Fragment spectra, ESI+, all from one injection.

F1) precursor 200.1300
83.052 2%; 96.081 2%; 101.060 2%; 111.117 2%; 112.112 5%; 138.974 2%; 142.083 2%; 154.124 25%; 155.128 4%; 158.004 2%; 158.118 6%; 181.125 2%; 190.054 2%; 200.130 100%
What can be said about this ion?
C10H18NO3+; most likely C10H17NO3 as [M+H]+. No structure assigned. Class: Carboxylic acids and derivatives. Elutes at 2.2 min.
Peak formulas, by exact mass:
  96.081: C6H10N+
  101.060: C5H9O2+ loss of C5H9NO
  111.117: C8H15+ loss of C2H3NO3
  112.112: C7H14N+ loss of C3H4O3
  154.124: C9H16NO+ loss of CH2O2
  158.118: C8H16NO2+ loss of C2H2O
  200.130: C10H18NO3+ (precursor)

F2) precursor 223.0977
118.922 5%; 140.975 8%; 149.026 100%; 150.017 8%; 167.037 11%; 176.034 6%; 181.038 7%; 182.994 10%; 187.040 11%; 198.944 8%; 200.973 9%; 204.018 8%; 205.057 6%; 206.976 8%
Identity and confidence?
C12H15O4+; most likely C12H14O4 as [M+H]+. No structure assigned. Elutes at 2.8 min.
Candidates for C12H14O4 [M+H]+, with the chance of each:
  Diethyl phthalate, CCOC(=O)c1ccccc1C(=O)OCC, p=19%
  not listed, p=81%
Peak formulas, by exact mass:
  149.026: C8H5O3+ loss of C4H10O

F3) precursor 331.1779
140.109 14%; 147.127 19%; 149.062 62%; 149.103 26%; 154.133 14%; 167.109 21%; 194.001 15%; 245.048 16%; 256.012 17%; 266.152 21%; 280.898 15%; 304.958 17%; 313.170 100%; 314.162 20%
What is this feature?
Neutral losses: H2O to 313.170. By mass alone: 140.109 C8H14NO+. Ranked ion formulas (unconfirmed): C15H28N2O4P+ (47% of fragment height); C17H23N4O3+ (47% of fragment height). Elutes at 2.3 min.

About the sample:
Sample origin: Mus musculus
Instrument: Bruker impact HD (Q-TOF)
Study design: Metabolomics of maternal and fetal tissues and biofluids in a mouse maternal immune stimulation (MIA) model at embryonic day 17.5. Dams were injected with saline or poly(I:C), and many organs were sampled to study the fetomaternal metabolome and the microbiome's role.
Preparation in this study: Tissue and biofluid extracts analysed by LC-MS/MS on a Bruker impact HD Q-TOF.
Sample metadata: time: embryonic day 17.5; treatment: saline (vehicle control); material: fetal brain
Project: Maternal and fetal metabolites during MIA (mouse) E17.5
